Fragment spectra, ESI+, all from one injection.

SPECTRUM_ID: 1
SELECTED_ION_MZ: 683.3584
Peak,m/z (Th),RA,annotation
1,230.1129,1000,C9H16N3O4+
2,89.0594,410,C4H9O2+
3,86.0961,316,C5H12N+
4,133.0855,219,C6H13O3+
5,72.0806,186,C4H10N+
6,87.0438,97,C4H7O2+
7,355.1855,87,
8,243.1334,82,
9,213.0861,77,C9H13N2O4+
10,73.0282,60,C3H5O2+
END
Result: Tentative composition C31H51N6O11+. (p = 0.84). Eluted at 14.1 min.

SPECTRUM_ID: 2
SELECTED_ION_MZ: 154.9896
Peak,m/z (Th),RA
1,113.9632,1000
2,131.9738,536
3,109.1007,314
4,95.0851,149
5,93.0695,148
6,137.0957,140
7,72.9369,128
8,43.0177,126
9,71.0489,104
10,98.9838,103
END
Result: Likely iron adduct ion: FeC4H7N2O+. (p = 0.95). Eluted at 14.0 min.

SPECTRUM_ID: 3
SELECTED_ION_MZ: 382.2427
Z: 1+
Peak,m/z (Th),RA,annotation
1,87.0437,1000,C4H7O2+
2,59.0490,187,C3H7O+
3,101.0594,101,C5H9O2+
4,89.0594,80,C4H9O2+
5,171.1372,49,C10H19O2+
6,117.0908,40,C6H13O2+
END
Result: Tentative composition C17H36NO8+. A better scan would help confirm this. (p = 0.84). Eluted at 14.2 min.

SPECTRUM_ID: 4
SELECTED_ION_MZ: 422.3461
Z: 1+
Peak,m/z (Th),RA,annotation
1,59.0490,1000,C3H7O+
2,99.0801,687,C6H11O+
3,117.0906,419,C6H13O2+
4,143.1062,213,C8H15O2+
5,69.0696,181,C5H9+
6,85.0644,180,C5H9O+
7,157.1219,179,C9H17O2+
8,81.0696,164,C6H9+
9,57.0333,163,C3H5O+
10,89.0593,132,
END
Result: C22H48NO6+; most likely C22H44O6 as [M+NH4]+. No structure assigned. (p = 0.87). Eluted at 14.0 min.

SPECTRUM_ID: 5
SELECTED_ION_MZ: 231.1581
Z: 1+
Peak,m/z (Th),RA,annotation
1,217.1064,1000,
2,145.1007,834,C11H13+ (CH10O4 lost)
3,215.1425,817,
4,175.1111,665,
5,59.0489,488,C3H7O+ (C9H16O3 lost)
6,57.0697,421,C4H9+ (C8H14O4 lost)
7,173.0802,411,C8H13O4+ (C4H10 lost)
8,187.1476,390,
9,210.9493,382,
10,173.1319,381,
END
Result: Tentative composition C12H23O4+. (p = 0.88). Eluted at 14.0 min.

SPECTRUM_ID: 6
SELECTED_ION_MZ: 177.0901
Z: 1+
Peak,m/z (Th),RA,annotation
1,91.0539,1000,C7H7+ (C4H6O2 lost)
2,59.0490,654,C3H7O+ (C8H6O lost)
3,177.0905,457,precursor
4,130.0859,444,
5,149.0228,413,
6,151.0176,296,
7,159.0797,261,C11H11O+ (H2O lost)
8,116.0701,241,
9,159.1163,229,
10,101.0593,215,C5H9O2+ (C6H4 lost)
END
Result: C11H13O2+; most likely C11H12O2 as [M+H]+. No structure assigned. (p = 0.78). Eluted at 14.3 min.

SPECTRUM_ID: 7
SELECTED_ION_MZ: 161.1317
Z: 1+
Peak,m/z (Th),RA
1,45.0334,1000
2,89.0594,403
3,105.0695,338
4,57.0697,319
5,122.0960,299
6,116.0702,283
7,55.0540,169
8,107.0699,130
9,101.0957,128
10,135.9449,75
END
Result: The ion is C12H17+. This ion alone may not settle the call. Some main peaks are unassigned, so the spectrum may be mixed. Eluted at 14.2 min.

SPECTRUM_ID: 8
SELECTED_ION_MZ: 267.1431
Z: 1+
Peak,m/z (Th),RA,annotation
1,73.0281,1000,C3H5O2+ (C8H18O5 lost)
2,89.0594,517,C4H9O2+ (C7H14O5 lost)
3,98.9838,253,
4,133.0855,229,C6H13O3+ (C5H10O4 lost)
5,195.1220,197,C8H19O5+ (C3H4O2 lost)
6,59.0490,95,C3H7O+
7,249.1478,94,
8,207.1375,71,
9,87.0438,67,C4H7O2+ (C7H16O5 lost)
10,231.1371,57,
END
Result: C11H23O7+; most likely C11H22O7 as [M+H]+. No structure assigned. (p = 0.80). Eluted at 13.9 min.

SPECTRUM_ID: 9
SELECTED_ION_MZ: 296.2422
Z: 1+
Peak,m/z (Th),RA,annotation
1,59.0490,1000,C3H7O+
2,73.0282,578,C3H5O2+
3,282.0514,434,
4,57.0698,428,C4H9+
5,109.1009,375,C8H13+ (C6H21NO5 lost)
6,89.0594,372,C4H9O2+
7,276.0888,360,
8,87.0439,343,C4H7O2+
9,83.0852,309,C6H11+
10,281.0511,285,
END
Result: C14H34NO5+; most likely C14H30O5 as [M+NH4]+. No structure assigned. A better scan would help confirm this. (p = 0.89). Eluted at 14.4 min.

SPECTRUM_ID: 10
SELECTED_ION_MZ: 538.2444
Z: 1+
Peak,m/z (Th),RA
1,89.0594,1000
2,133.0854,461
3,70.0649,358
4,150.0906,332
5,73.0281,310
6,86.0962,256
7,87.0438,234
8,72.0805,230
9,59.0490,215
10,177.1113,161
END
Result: Small ions: 150.0906 C9H12NO+, 133.0854 C6H13O3+, 89.0594 C4H9O2+, 87.0438 C4H7O2+, 86.0962 C5H12N+, 73.0281 C3H5O2+, 72.0805 C4H10N+, 70.0649 C4H8N+, 59.0490 C3H7O+. Possible markers: 133.0854 (polyethylene glycol unit), 89.0594 (polyethylene glycol unit), 86.0962 (leucine or isoleucine immonium). No confident formula. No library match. Eluted at 14.2 min.

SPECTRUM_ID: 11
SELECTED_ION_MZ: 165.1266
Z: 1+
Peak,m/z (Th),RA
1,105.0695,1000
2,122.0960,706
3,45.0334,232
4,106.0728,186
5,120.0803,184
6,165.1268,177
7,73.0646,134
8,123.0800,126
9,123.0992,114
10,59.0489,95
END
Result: Precursor loses C3H6 to 123.0800. Small ions: 123.0800 C8H11O+, 122.0960 C8H12N+, 120.0803 C8H10N+, 105.0695 C8H9+, 73.0646 C4H9O+, 59.0489 C3H7O+, 45.0334 C2H5O+. Possible markers: 120.0803 (phenylalanine immonium). No confident formula. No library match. Eluted at 14.3 min.

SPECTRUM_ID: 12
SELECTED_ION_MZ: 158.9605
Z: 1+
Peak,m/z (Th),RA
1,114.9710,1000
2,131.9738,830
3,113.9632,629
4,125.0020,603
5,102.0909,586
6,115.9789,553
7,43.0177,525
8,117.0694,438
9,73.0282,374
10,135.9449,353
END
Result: Likely iron adduct ion: FeC3H5NO3+. (p = 0.96). Eluted at 14.0 min.

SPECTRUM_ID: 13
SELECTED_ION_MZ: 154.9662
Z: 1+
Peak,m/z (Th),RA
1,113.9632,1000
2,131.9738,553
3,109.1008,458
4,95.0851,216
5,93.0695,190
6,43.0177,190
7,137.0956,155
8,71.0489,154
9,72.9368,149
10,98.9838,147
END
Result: Likely iron adduct ion: FeC4H5NO2+. (p = 0.97). Eluted at 14.0 min.

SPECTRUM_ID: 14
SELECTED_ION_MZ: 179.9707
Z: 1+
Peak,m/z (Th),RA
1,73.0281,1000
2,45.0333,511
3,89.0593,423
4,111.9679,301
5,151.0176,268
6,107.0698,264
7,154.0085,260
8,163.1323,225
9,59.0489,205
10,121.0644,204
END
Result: No confident formula. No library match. Eluted at 14.0 min.

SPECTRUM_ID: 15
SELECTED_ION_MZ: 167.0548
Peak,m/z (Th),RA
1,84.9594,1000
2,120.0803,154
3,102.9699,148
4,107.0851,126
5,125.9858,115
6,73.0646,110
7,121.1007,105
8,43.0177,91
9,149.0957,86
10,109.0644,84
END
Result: Small ions: 43.0177 C2H3O+. No confident formula. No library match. Eluted at 14.2 min.

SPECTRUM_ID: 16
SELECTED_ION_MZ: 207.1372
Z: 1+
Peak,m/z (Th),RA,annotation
1,73.0645,1000,C4H9O+ (C9H10O lost)
2,130.9660,241,
3,59.0489,206,C3H7O+ (C10H12O lost)
4,131.9500,111,
5,57.0333,51,C3H5O+ (C10H14O lost)
6,131.1062,40,C7H15O2+ (C6H4 lost)
END
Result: Tentative composition C13H19O2+. (p = 0.84). Eluted at 14.3 min.

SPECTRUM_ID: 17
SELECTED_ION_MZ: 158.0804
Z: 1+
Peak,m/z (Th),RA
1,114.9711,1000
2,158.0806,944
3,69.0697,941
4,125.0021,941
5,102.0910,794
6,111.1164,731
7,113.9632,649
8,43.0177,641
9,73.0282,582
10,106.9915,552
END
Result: Tentative composition C7H12NO3+. The call may need more than this one scan. Eluted at 14.2 min.

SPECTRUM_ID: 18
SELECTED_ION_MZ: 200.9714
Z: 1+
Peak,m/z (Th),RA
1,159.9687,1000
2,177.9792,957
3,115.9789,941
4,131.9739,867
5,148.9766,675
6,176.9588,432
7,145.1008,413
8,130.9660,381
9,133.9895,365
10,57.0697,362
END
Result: Reads as inorganic or metal-containing ion. (p = 0.80). Eluted at 14.4 min.

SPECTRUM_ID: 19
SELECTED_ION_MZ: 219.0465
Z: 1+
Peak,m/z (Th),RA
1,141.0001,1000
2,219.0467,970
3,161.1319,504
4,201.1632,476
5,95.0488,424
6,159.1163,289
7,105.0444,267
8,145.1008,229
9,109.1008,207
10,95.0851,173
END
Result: C12H10O2S, seen as [M+H]+; assigned to Diphenylsulfone, O=S(=O)(c1ccccc1)c1ccccc1. Eluted at 14.4 min.

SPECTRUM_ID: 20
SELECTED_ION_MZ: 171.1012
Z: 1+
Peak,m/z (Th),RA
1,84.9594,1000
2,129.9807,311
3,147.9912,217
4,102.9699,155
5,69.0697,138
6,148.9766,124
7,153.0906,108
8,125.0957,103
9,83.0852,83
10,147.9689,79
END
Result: The ion is C9H15O3+. This ion alone may not settle the call. Some main peaks are unassigned, so the spectrum may be mixed. Eluted at 14.0 min.

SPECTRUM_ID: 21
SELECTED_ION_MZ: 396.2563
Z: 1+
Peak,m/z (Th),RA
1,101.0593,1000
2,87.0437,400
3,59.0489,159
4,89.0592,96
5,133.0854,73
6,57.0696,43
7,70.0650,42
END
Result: Small ions: 133.0854 C6H13O3+, 101.0593 C5H9O2+, 89.0592 C4H9O2+, 87.0437 C4H7O2+, 59.0489 C3H7O+. Candidate ion formulas, none certain: C22H38NO3S+, score 0.10. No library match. Eluted at 14.1 min.

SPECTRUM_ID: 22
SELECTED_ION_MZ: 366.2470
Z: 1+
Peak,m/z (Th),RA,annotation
1,101.0593,1000,C5H9O2+
2,59.0489,440,C3H7O+
3,87.0436,272,C4H7O2+
4,99.0800,197,C6H11O+
5,73.0281,153,C3H5O2+
6,117.0906,101,C6H13O2+
7,69.0696,68,C5H9+
8,102.0626,62,
9,157.1217,58,C9H17O2+
10,57.0696,50,C4H9+
END
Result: C17H36NO7+; most likely C17H32O7 as [M+NH4]+. No structure assigned. (p = 0.78). Eluted at 14.2 min.

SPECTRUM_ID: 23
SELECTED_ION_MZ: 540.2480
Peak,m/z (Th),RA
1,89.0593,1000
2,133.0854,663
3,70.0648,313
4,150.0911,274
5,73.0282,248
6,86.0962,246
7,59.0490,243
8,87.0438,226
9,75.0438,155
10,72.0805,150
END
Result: Small ions: 150.0911 C9H12NO+, 133.0854 C6H13O3+, 89.0593 C4H9O2+, 87.0438 C4H7O2+, 86.0962 C5H12N+, 75.0438 C3H7O2+, 73.0282 C3H5O2+, 72.0805 C4H10N+, 70.0648 C4H8N+, 59.0490 C3H7O+. Possible markers: 133.0854 (polyethylene glycol unit), 89.0593 (polyethylene glycol unit), 86.0962 (leucine or isoleucine immonium). No confident formula. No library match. Eluted at 14.2 min.

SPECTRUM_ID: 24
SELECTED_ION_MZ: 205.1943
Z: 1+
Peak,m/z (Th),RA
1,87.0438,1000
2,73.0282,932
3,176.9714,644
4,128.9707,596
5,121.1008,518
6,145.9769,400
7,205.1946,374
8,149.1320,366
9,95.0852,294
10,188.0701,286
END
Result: The ion is C15H25+. Some main peaks are unassigned, so the spectrum may be mixed. Eluted at 14.4 min.

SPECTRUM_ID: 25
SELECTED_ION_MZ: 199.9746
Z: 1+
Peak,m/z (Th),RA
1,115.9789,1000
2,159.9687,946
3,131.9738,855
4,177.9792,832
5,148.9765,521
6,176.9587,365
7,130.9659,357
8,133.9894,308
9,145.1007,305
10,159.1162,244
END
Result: Reads as inorganic or metal-containing ion. (p = 0.80). Eluted at 14.4 min.

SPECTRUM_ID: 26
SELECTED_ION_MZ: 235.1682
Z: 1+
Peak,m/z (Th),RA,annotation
1,235.1685,1000,precursor
2,113.9632,437,
3,101.0593,410,C5H9O2+ (C10H14 lost)
4,179.1425,260,C12H19O+ (C3H4O lost)
5,217.1580,222,C15H21O+ (H2O lost)
6,131.9737,206,
7,57.0697,165,C4H9+ (C11H14O2 lost)
8,158.9971,130,
9,162.9557,126,
10,147.1162,122,C11H15+ (C4H8O2 lost)
END
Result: C15H23O2+; most likely C15H22O2 as [M+H]+. No structure assigned. (p = 0.77). Eluted at 14.0 min.

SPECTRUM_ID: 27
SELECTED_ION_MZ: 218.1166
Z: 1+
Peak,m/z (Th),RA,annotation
1,141.0000,1000,
2,173.0804,724,
3,155.0697,659,
4,173.0953,537,C12H13O+ (CH3NO lost)
5,199.1475,525,
6,159.1163,429,C12H15+ (CHNO2 lost)
7,95.0487,412,C6H7O+ (C7H9NO lost)
8,111.0437,385,C6H7O2+ (C7H9N lost)
9,201.1631,357,
10,200.1066,351,C13H14NO+ (H2O lost)
END
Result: Tentative composition C13H16NO2+. (p = 0.89). Eluted at 14.2 min.

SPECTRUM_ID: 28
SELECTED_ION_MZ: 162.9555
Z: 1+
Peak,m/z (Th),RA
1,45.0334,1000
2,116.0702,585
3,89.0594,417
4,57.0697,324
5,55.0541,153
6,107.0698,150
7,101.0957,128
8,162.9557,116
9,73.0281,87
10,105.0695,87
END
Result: No confident formula. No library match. Eluted at 13.9 min.

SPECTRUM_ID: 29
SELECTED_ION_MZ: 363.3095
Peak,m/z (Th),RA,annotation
1,89.0594,1000,
2,57.0697,363,C4H9+
3,133.0855,316,
4,71.0853,286,C5H11+
5,151.0961,267,C6H15O4+
6,74.0962,240,
7,85.1009,201,C6H13+
8,59.0490,89,C3H7O+
9,195.1223,73,C8H19O5+ (C12H24 lost)
10,70.0649,64,
END
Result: Tentatively 2-[2-[2-[2-(5-methylundecoxy)ethoxy]ethoxy]ethoxy]ethanol, CCCCCCC(C)CCCCOCCOCCOCCOCCO or a related isomer (C20H42O5, [M+H]+). Class: Organooxygen compounds. (p = 0.52). Eluted at 14.4 min.
Chance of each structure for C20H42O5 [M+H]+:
3,6,9,12-Tetraoxatetracosan-1-ol, CCCCCCCCCCCCOCCOCCOCCOCCO 30%
2-[2-[2-[2-(3-methylundecoxy)ethoxy]ethoxy]ethoxy]ethanol, CCCCCCCCC(C)CCOCCOCCOCCOCCO 7%
2-[2-[2-[2-(5-methylundecoxy)ethoxy]ethoxy]ethoxy]ethanol, CCCCCCC(C)CCCCOCCOCCOCCOCCO 6%
2-[2-[2-[2-(4-methylundecoxy)ethoxy]ethoxy]ethoxy]ethanol, CCCCCCCC(C)CCCOCCOCCOCCOCCO 3%
something else 54%

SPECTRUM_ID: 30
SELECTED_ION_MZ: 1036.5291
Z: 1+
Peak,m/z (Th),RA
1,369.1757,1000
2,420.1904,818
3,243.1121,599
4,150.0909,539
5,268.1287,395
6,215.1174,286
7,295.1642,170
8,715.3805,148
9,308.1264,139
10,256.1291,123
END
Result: Small ions: 150.0909 C9H12NO+. No confident formula. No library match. Eluted at 14.1 min.

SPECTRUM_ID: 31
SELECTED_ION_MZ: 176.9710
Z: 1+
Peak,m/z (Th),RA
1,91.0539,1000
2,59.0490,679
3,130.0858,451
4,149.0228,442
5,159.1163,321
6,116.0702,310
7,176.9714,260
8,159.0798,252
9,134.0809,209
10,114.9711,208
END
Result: No confident formula. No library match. Eluted at 14.0 min.

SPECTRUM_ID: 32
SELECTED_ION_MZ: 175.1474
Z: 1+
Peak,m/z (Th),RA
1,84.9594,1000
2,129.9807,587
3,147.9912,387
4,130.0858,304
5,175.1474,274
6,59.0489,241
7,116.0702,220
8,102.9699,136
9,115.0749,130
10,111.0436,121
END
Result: The ion is C13H19+. Possibly formed in the source. Some main peaks are unassigned, so the spectrum may be mixed. Eluted at 14.1 min.

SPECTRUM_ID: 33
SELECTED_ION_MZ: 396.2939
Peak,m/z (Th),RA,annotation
1,101.0593,1000,C5H9O2+
2,87.0437,392,C4H7O2+
3,59.0490,148,C3H7O+
4,89.0595,105,C4H9O2+
5,70.0649,61,
6,133.0855,59,C6H13O3+
7,71.0853,58,C5H11+
8,86.0962,50,
9,85.1009,43,C6H13+
END
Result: C19H42NO7+; most likely C19H38O7 as [M+NH4]+. No structure assigned. (p = 0.85). Eluted at 14.0 min.

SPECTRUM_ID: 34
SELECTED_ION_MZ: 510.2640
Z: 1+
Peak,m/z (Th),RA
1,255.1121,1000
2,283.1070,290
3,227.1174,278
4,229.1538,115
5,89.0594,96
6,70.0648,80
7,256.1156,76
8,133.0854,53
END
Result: Small ions: 133.0854 C6H13O3+, 89.0594 C4H9O2+, 70.0648 C4H8N+. No confident formula. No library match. Eluted at 14.4 min.

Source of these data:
Species: Archangium primigenium
Mass spectrometer: Orbitrap Fusion
Run details: method: Orbitrap Fusion
Dataset: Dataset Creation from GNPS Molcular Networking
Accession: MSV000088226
